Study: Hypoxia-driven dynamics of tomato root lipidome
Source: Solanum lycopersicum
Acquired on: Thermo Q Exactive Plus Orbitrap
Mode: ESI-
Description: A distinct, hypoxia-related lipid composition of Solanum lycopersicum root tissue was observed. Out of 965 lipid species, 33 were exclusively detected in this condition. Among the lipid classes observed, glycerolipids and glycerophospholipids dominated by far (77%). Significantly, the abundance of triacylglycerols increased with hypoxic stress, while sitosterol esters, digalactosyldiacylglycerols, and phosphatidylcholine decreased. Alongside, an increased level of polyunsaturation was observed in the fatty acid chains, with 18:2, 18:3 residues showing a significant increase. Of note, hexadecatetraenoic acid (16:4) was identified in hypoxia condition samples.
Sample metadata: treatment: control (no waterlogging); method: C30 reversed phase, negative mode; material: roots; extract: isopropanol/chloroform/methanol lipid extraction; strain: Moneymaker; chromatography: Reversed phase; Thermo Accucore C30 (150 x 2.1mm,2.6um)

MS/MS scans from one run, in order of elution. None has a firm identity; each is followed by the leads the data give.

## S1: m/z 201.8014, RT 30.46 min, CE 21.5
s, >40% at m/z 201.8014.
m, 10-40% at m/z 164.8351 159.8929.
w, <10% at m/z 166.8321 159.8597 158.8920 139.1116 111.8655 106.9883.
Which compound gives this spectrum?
Likely inorganic or metal-containing ion.

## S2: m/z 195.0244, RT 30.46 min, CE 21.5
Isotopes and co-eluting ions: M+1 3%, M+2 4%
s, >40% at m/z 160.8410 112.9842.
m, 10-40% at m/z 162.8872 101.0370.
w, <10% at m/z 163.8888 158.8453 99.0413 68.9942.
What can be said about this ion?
Likely inorganic or metal-containing ion.

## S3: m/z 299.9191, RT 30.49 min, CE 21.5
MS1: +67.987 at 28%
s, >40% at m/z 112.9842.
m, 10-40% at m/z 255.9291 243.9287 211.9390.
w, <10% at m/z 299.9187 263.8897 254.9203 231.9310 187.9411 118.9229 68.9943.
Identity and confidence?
Likely inorganic or metal-containing ion.

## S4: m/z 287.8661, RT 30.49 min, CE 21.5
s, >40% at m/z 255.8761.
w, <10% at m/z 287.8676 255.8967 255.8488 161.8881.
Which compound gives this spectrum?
Likely inorganic or metal-containing ion. This scan alone may not settle the call.

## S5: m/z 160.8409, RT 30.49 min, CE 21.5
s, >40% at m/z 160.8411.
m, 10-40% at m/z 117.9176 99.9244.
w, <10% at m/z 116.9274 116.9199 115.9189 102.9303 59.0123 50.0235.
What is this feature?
Likely inorganic or metal-containing ion. The spectrum may be mixed.

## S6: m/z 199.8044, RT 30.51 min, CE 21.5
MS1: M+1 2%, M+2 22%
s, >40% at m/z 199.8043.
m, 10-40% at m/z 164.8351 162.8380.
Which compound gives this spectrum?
Likely inorganic or metal-containing ion. This scan alone may not settle the call.

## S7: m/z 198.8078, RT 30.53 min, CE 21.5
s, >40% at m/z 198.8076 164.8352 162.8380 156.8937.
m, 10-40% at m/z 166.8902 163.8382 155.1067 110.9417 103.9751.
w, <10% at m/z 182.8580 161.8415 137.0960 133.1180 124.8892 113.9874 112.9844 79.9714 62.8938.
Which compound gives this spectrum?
Likely inorganic or metal-containing ion. The spectrum may be mixed.

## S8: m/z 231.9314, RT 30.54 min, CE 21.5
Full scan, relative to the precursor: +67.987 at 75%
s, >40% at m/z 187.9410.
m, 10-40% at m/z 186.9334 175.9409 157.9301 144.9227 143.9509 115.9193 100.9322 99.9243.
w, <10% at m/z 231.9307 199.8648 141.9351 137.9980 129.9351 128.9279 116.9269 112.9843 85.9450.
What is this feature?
Likely inorganic or metal-containing ion.

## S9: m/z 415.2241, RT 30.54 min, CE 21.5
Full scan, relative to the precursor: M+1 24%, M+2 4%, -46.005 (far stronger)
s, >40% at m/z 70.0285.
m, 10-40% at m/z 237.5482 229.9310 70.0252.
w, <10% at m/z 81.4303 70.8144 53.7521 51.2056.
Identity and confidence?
Tentative composition C23H31N2O5-.

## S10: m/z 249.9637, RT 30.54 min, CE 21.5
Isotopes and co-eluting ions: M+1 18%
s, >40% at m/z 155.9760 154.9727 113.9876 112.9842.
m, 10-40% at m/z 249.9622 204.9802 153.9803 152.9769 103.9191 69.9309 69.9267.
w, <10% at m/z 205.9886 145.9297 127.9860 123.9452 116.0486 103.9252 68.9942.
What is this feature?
Likely inorganic or metal-containing ion.

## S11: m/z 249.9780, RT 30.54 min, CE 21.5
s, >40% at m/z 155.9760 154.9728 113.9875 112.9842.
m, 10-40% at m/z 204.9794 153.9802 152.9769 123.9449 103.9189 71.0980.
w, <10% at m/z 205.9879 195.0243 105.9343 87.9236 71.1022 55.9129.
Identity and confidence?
Likely inorganic or metal-containing ion. The spectrum may be mixed.

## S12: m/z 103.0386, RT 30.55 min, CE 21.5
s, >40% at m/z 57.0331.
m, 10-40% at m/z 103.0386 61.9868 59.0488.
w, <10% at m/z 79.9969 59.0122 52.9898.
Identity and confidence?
Mass differences fit CO2 to 59.0488, CH2O2 to 57.0331. No confident formula. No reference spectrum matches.

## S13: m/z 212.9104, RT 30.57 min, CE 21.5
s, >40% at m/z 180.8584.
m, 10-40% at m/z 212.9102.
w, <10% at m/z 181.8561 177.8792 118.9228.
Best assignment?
Likely inorganic or metal-containing ion. The spectrum may be mixed.

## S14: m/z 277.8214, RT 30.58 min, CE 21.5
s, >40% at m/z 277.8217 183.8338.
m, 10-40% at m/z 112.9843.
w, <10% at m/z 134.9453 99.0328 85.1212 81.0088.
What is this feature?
Likely inorganic or metal-containing ion.

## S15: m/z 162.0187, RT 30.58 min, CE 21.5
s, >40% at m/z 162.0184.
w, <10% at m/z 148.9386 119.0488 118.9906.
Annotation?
Likely inorganic or metal-containing ion. This scan alone may not settle the call.

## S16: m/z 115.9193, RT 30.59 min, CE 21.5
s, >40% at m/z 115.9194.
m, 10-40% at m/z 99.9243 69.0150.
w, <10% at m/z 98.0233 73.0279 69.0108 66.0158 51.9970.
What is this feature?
Likely inorganic or metal-containing ion. This scan alone may not settle the call.

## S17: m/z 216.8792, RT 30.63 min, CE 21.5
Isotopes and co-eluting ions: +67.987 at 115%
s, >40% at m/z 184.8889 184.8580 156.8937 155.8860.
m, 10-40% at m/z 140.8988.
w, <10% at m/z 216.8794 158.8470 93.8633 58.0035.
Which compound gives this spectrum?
Likely inorganic or metal-containing ion.

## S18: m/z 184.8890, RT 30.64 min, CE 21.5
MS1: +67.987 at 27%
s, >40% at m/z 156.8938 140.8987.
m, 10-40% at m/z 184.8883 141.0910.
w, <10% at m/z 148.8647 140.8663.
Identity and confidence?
Mass differences fit CO to 156.8938, CO2 to 140.8987. No confident formula. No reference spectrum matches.

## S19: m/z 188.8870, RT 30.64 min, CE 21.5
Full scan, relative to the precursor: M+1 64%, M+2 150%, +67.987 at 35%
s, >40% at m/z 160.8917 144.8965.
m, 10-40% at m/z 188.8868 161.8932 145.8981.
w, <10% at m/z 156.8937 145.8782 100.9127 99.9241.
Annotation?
Likely inorganic or metal-containing ion.

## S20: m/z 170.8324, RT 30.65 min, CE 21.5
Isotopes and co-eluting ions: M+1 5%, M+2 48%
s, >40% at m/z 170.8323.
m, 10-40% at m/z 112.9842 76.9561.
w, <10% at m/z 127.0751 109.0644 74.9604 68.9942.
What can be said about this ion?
Likely inorganic or metal-containing ion.

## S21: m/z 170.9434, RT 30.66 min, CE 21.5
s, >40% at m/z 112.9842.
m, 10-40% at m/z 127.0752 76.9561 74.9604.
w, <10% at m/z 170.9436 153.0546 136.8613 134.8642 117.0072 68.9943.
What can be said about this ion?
Likely inorganic or metal-containing ion. The spectrum may be mixed.

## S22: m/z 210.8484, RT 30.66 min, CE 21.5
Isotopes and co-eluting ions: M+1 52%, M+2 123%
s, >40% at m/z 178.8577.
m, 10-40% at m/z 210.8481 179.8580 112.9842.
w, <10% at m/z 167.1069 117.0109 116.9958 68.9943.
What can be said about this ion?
Likely inorganic or metal-containing ion.

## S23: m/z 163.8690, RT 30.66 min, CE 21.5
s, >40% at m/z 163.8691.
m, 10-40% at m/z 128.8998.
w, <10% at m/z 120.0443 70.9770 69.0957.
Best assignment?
Likely inorganic or metal-containing ion. This scan alone may not settle the call.

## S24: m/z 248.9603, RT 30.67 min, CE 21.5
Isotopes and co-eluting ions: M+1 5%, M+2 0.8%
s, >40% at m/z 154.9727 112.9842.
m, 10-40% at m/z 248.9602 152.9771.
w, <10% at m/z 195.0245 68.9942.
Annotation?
Likely inorganic or metal-containing ion.

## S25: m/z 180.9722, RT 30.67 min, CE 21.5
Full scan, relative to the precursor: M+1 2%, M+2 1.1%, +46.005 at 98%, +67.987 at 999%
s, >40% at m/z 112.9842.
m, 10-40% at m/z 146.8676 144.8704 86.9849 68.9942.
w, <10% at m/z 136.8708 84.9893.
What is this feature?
Likely inorganic or metal-containing ion.
